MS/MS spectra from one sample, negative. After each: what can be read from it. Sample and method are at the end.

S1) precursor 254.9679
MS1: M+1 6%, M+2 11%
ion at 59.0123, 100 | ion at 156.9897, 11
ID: Likely salt cluster ion: C6H9O6K2-. Observed at 20 s. Collision energy 32.5.

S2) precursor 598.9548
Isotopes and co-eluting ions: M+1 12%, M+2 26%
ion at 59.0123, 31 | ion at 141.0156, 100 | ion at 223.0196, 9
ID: Likely salt cluster ion: C12H21O16PNa3K2-. Observed at 20 s. Collision energy 32.5.

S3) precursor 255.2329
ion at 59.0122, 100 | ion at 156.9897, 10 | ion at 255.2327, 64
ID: C16H31O2-; most likely C16H32O2 as [M-H]-. No structure assigned. Much of the strong signal is not assigned to this ion. The spectrum may be mixed. Observed at 20 s. Collision energy 32.5.

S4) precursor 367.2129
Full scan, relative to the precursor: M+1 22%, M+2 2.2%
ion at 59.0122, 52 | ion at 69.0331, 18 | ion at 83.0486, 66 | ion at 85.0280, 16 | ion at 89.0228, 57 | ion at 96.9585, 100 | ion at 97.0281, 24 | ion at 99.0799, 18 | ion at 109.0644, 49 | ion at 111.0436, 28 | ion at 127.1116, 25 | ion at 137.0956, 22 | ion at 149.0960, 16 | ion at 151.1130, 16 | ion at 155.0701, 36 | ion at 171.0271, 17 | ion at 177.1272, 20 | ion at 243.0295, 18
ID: Ion formula probably C20H31O6-. Much of the strong signal is not assigned to this ion. Observed at 20 s. Collision energy 32.5.

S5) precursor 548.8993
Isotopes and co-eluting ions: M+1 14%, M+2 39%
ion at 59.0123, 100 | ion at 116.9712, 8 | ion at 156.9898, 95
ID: Likely salt cluster ion: C6H12O18P2Na5-. Observed at 20 s. Collision energy 32.5.

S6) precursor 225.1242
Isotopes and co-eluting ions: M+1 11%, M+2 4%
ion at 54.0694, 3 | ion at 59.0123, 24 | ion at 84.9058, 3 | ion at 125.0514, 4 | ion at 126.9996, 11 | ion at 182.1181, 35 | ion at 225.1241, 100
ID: C11H17N2O3-; most likely C11H18N2O3 as [M-H]-. No structure assigned. Observed at 21 s. Collision energy 32.5.

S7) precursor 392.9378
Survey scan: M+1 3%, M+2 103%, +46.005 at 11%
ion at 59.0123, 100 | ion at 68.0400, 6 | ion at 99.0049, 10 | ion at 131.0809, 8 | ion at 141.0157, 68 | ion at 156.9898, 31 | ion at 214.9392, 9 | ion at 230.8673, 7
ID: Likely salt cluster ion: C6H13O11PNaK2-. Observed at 21 s. Collision energy 32.5.

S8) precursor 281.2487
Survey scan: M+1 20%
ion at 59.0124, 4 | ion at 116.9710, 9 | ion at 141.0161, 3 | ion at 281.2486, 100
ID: Ion formula probably C18H33O2-. Observed at 22 s. Collision energy 32.5.

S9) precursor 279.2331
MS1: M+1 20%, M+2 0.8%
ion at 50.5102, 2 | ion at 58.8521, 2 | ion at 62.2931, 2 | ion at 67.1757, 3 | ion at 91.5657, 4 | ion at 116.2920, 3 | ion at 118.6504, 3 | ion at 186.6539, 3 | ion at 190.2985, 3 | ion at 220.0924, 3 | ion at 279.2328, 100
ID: Ion formula probably C18H31O2-. This scan alone may not settle the call. Observed at 31 s. Collision energy 32.5.

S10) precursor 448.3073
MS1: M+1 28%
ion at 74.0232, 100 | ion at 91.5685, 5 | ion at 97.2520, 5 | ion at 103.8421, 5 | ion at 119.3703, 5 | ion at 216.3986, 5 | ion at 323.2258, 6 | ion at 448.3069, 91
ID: The ion is C26H42NO5-. This scan alone may not settle the call. Much of the strong signal is not assigned to this ion. Observed at 33 s. Collision energy 32.5.

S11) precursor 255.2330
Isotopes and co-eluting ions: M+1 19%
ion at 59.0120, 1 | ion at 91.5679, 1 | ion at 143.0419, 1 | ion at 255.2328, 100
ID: The ion is C16H31O2-. This scan alone may not settle the call. Observed at 37 s. Collision energy 32.5.

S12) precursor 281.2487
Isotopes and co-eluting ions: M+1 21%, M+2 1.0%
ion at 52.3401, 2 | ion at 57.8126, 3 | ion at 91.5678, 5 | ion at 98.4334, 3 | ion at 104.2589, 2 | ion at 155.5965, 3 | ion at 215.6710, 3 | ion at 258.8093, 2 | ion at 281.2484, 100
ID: The ion is C18H33O2-. This scan alone may not settle the call. Observed at 39 s. Collision energy 32.5.

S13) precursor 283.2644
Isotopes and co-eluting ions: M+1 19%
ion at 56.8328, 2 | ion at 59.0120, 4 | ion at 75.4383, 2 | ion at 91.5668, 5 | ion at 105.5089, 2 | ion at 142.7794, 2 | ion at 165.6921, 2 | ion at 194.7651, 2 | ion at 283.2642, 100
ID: The ion is C18H35O2-. This scan alone may not settle the call. Observed at 45 s. Collision energy 32.5.

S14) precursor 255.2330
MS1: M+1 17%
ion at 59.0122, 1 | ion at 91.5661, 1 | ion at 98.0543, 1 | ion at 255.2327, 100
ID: Ion formula probably C16H31O2-. This scan alone may not settle the call. Observed at 45 s. Collision energy 32.5.

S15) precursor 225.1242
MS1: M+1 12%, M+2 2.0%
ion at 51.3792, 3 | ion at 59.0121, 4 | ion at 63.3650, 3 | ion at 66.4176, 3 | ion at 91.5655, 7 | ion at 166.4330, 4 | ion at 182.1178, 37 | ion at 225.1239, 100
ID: C11H17N2O3-; most likely C11H18N2O3 as [M-H]-. No structure assigned. This scan alone may not settle the call. Observed at 46 s. Collision energy 32.5.
Peak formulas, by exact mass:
  225.1239 precursor
  182.1178 C10H16NO2- (loss of HNCO)
Ranked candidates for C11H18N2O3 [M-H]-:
  pentobarbital, CCCC(C)C1(CC)C(=O)NC(=O)NC1=O (0.26)
  other (0.74)

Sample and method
Source: Homo sapiens
MS platform: Thermo Q Exactive Orbitrap
Sample: material: whole blood; extract: methanol; clinical group: healthy control; method: reversed-phase C18, negative mode; disease state: Healthy control; chromatography: Reversed phase; Phenomenex Kinetex C18 (30 x 2.1mm,1.7um)
Study: Untargeted lipidomics characterization of blood samples from patients with maple syrup urine disease (MSUD) in comparison to healthy controls
